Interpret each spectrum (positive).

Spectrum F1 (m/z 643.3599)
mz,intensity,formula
69.0709,37,C5H9+
109.1010,28,C8H13+
125.0587,39,
135.1165,43,C10H15+
163.1469,33,
189.0906,36,C12H13O2+
195.1160,24,C15H15+
203.1448,34,
211.1111,31,C15H15O+
221.1327,25,C17H17+
257.1538,37,C17H21O2+
285.1845,39,C19H25O2+
295.1684,27,C20H23O2+
313.1812,100,C20H25O3+
314.1834,24,
341.1720,31,
383.2358,25,C28H31O+
625.3460,27,
Interpretation: Best ion formula, uncertain: C40H51O7+. This ion alone may not settle the call. Estimated probability 0.79. tR 12.7 min.

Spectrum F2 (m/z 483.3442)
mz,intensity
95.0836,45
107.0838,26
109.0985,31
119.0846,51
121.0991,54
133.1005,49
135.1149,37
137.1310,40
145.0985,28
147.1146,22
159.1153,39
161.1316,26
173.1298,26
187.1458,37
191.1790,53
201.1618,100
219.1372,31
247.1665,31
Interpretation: Fragments with one fitting formula: 133.1005 C10H13+. Candidate ion formulas, none certain: C29H48NaO4+ (80% of fragment height). tR 13.1 min.

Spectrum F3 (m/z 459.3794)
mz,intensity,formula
69.0694,72,C5H9+
71.0832,22,
83.0851,73,C6H11+
91.0525,35,
93.0695,100,C7H9+
95.0846,92,C7H11+
97.0997,37,
107.0850,67,C8H11+
121.0998,84,
123.1163,24,C9H15+
131.0837,41,
135.1169,24,C10H15+
153.1282,30,C10H17O+
175.1464,21,
177.1266,37,C12H17O+
243.1743,26,C17H23O+
245.2223,23,
267.2086,38,
Interpretation: Best ion formula, uncertain: C30H51O3+. A better scan would help confirm this. Estimated probability 0.83. tR 13.4 min.

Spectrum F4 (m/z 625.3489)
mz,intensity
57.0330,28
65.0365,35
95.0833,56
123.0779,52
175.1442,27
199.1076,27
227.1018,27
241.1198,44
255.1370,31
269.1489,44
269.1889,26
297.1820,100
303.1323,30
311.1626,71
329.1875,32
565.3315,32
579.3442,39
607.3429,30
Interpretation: Mass differences fit H2O to 607.3429, C2H4O2 to 565.3315. Fragments with one fitting formula: 57.0330 C3H5O+. tR 12.7 min.

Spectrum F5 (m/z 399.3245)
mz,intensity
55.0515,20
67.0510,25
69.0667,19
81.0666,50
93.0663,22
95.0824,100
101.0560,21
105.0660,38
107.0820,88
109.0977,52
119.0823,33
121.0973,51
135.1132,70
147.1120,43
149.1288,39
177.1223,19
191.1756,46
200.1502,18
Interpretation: Best ion formula, uncertain: C27H43O2+. Possibly formed in the source. Much of the strong signal is not assigned to this ion. tR 13.0 min.

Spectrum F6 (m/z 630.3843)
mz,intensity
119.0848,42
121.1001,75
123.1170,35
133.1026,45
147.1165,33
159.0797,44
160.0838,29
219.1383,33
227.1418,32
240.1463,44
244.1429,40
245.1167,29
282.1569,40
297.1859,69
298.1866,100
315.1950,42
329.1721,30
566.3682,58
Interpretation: Best ion formula, uncertain: C40H53O6+. What was isolated is the M+1 isotope of that ion. tR 13.3 min.

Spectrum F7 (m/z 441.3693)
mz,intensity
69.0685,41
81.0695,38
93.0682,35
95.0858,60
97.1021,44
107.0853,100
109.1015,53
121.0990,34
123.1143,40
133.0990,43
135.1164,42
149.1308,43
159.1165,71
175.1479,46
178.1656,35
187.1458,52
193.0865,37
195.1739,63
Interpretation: Best ion formula, uncertain: C30H49O2+. tR 13.3 min.

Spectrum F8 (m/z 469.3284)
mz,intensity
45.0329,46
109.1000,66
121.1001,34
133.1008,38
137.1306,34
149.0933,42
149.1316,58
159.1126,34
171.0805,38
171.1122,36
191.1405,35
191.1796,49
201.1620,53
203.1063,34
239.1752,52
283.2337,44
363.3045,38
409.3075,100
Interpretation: C30H45O4+; most likely C30H44O4 as [M+H]+. No structure assigned. tR 13.4 min.

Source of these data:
Organism or sample type: Sandwithia guyanensis
Acquired on: 6520 Quadrupole Time-of-Flight LC/MS
Preparation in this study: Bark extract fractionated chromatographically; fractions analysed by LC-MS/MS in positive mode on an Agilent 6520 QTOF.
Study design: Untargeted LC-MS/MS profiling of a Sandwithia guyanensis bark extract and its chromatographic fractions. The runs are fractions of one extract, so no group comparison is designed.
Fraction: F5
Material: bark
Data set: Sandwithia guyanensis extract and fractions
Repository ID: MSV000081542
